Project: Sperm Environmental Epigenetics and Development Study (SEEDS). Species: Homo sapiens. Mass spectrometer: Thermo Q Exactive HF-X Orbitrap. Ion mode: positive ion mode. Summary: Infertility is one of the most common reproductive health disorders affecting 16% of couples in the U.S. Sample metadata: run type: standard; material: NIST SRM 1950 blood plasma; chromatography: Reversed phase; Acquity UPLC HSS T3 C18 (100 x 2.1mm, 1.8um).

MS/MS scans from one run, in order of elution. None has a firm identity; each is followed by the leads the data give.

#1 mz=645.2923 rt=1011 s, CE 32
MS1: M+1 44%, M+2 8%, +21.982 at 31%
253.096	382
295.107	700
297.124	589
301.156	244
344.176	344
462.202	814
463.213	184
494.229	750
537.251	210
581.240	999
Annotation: Likely formula C35H40N4O8 ([M+H]+, ion C35H41N4O8+). Estimated probability 0.73.
Ranked candidates for C35H40N4O8 [M+H]+: C=CC1=C(C)C(=C(OC)c2[nH]c(C(OC)c3[nH]c(C=C4NC(=O)C(C)=C4C=C)c(C)c3CCC(=O)O)c(CCC(=O)O)c2C)NC1=O 18%; none of these 82%
Peak formulas, by exact mass: 295.107 C17H15N2O3+; 297.124 C17H17N2O3+; 344.176 C22H22N3O+; 462.202 C26H28N3O5+ (C9H13NO3 lost); 494.229 C27H32N3O6+ (C8H9NO2 lost); 581.240 C33H33N4O6+ (C2H8O2 lost)

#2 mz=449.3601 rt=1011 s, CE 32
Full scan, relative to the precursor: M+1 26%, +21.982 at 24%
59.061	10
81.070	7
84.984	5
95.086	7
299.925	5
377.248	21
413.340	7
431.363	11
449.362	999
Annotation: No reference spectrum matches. No formula scored well. Low-mass fragments fit 95.086 C7H11+, 81.070 C6H9+, 59.061 C2H7N2+.

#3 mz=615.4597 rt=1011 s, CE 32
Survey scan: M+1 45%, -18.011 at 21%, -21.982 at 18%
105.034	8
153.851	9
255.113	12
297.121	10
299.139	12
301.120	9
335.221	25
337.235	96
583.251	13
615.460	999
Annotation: Likely formula C36H64O6 ([M+Na]+, ion C36H64NaO6+). A better scan would help confirm this. Estimated probability 0.73.
Peak formulas, by exact mass: 105.034 C7H5O+; 335.221 C20H31O4+; 337.235 C18H34NaO4+; 615.460 C36H64NaO6+ precursor

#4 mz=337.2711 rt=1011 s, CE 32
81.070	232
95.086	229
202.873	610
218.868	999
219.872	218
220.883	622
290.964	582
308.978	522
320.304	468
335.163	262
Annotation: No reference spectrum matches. No formula scored well. Low-mass fragments fit 95.086 C7H11+, 81.070 C6H9+. The spectrum may be mixed.

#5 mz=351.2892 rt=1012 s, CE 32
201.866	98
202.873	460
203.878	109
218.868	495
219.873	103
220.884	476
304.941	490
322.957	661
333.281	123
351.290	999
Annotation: Best ion formula, uncertain: C22H39O3+. Another ion of the same compound would help confirm this. Much of the strong signal is not assigned to this ion. The spectrum may be mixed.

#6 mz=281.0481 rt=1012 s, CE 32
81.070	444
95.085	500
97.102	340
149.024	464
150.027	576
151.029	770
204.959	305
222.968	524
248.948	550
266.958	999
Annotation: Reads as inorganic or metal-containing ion. A better scan would help confirm this. Estimated probability 0.78. The spectrum may be mixed.

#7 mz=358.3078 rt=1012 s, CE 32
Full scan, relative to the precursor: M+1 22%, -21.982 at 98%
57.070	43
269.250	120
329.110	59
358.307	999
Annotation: Ion formula C22H41NNaO+; adduct and structure open. Another ion of the same compound would help confirm this.

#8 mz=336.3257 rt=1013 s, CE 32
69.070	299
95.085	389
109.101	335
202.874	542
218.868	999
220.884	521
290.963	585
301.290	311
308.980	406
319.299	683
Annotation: Best ion formula, uncertain: C22H42NO+. The spectrum may be mixed.

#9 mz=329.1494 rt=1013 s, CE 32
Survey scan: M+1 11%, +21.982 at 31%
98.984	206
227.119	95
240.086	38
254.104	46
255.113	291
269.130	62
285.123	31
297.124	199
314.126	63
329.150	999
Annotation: Reads as metal adduct ion. Estimated probability 0.52.

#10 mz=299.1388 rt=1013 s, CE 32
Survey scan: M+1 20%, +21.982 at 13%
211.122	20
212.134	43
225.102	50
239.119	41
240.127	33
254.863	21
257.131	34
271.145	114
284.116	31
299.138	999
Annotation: Likely formula C17H18N2O3 ([M+H]+, ion C17H19N2O3+). Estimated probability 0.90.
Peak formulas, by exact mass: 225.102 C14H13N2O+ (C3H6O2 lost); 271.145 C16H19N2O2+ (CO lost); 284.116 C16H16N2O3+•; 299.138 C17H19N2O3+ precursor

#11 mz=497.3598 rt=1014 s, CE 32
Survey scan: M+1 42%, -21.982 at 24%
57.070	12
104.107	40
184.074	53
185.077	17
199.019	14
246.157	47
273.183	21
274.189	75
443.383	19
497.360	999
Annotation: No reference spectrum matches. No formula scored well. Low-mass fragments fit 104.107 C5H14NO+, 57.070 C4H9+. Possible markers: 104.107 (choline).

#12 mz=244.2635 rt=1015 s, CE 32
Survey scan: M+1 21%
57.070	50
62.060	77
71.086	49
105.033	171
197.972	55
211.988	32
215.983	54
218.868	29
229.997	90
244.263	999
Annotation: Likely formula C15H33NO ([M+H]+, ion C15H34NO+).

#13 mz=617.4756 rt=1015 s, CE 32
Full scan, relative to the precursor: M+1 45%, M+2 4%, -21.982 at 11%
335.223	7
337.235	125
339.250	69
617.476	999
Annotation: Best ion formula, uncertain: C36H66NaO6+. Estimated probability 0.68.
Peak formulas, by exact mass: 337.235 C18H34NaO4+; 339.250 C18H36NaO4+; 617.476 C36H66NaO6+ precursor

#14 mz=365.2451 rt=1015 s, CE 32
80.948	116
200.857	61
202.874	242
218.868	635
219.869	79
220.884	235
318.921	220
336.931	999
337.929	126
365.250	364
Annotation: Ion formula C23H34NaO2+; adduct and structure open. Another ion of the same compound would help confirm this. Much of the strong signal is not assigned to this ion. The spectrum may be mixed.

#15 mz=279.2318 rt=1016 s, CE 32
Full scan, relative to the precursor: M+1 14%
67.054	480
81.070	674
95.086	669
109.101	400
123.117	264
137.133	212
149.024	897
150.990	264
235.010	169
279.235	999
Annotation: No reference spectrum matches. No formula scored well. Low-mass fragments fit 137.133 C10H17+, 123.117 C9H15+, 109.101 C8H13+, 95.086 C7H11+, 81.070 C6H9+, 67.054 C5H7+.

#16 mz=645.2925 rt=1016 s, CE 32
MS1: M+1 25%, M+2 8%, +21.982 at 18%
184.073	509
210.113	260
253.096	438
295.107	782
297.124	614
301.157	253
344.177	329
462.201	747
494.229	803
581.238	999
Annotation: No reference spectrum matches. No formula scored well.

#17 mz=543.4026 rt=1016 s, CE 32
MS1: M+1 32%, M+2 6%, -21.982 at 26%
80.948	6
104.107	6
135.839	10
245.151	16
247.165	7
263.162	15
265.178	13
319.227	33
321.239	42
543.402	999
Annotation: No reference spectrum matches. No formula scored well. Low-mass fragments fit 104.107 C5H14NO+. Possible markers: 104.107 (choline).

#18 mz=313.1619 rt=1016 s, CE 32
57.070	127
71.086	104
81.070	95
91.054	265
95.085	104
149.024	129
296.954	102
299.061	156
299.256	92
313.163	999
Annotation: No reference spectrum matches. No formula scored well. Low-mass fragments fit 95.085 C7H11+, 91.054 C7H7+, 81.070 C6H9+, 71.086 C5H11+, 57.070 C4H9+. Possible markers: 91.054 (benzyl or tropylium). The spectrum may be mixed.

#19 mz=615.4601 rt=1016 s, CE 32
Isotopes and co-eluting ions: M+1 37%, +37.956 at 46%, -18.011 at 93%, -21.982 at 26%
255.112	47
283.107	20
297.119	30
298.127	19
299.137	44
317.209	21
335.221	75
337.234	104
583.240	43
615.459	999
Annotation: Best ion formula, uncertain: C36H64NaO6+. Another ion of the same compound would help confirm this.

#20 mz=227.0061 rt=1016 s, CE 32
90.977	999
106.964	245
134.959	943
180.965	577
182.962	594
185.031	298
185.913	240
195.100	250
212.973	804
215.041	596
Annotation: Reads as inorganic or metal-containing ion. Estimated probability 0.80. The spectrum may be mixed.

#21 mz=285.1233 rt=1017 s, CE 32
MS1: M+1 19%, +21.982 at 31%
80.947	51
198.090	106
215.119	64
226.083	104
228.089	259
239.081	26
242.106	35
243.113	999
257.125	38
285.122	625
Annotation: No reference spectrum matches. Formula candidates: C16H17N2O3+, score 0.87. The first would be C16H16N2O3 as [M+H]+. If C16H17N2O3+: peaks explained: 243.113 C14H15N2O2+, 215.119 C13H15N2O+. Neutral losses: C2H2O to 243.113.

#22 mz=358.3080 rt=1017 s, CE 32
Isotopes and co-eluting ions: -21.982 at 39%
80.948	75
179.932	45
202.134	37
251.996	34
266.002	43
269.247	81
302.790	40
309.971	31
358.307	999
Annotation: Ion formula C22H41NNaO+; adduct and structure open. Another ion of the same compound would help confirm this.

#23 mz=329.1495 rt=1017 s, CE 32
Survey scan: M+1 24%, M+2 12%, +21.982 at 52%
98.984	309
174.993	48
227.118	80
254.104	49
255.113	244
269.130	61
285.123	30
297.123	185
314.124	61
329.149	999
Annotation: Reads as metal adduct ion. Estimated probability 0.52.

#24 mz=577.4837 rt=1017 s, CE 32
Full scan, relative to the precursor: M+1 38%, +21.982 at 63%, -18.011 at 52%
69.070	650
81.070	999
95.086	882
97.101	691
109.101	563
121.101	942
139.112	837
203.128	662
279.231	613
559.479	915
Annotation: A weak lead: FA 36:3;O4, C36H66O6, [M+H-H2O]+. Estimated probability 0.66.
Peak formulas, by exact mass: 69.070 C5H9+; 81.070 C6H9+; 95.086 C7H11+; 97.101 C7H13+; 109.101 C8H13+; 121.101 C9H13+; 139.112 C9H15O+; 203.128 C10H19O4+

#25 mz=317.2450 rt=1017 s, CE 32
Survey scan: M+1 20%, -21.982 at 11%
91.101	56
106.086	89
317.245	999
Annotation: Ion formula C19H34NaO2+; adduct and structure open. Another ion of the same compound would help confirm this.

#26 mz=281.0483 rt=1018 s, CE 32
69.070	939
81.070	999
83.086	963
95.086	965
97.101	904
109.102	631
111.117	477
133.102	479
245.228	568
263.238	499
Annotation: Reads as inorganic or metal-containing ion. A better scan would help confirm this. Estimated probability 0.78. The spectrum may be mixed.

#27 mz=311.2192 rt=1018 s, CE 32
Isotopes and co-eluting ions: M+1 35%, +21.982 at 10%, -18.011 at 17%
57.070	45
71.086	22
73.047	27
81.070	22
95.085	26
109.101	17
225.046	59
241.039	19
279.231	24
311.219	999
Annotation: Best ion formula, uncertain: C16H32NaO4+. A better scan would help confirm this.

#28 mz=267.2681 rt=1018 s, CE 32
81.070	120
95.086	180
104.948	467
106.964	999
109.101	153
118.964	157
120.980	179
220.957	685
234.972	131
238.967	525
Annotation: Best ion formula, uncertain: C18H35O+. Much of the strong signal is not assigned to this ion. The spectrum may be mixed.

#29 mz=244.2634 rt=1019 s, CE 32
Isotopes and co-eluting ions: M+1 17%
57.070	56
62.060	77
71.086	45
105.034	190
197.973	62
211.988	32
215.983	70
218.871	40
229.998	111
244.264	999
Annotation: Likely formula C15H33NO ([M+H]+, ion C15H34NO+).

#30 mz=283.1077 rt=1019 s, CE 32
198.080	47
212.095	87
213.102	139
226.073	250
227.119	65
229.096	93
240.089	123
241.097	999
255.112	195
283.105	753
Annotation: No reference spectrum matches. Formula candidates: C16H15N2O3+, score 0.92. The first would be C16H14N2O3 as [M+H]+. If C16H15N2O3+: assigned ions: 255.112 C15H15N2O2+, 241.097 C14H13N2O2+, 227.119 C14H15N2O+, 213.102 C13H13N2O+. Neutral losses: C2H2O to 241.097. The spectrum may be mixed.
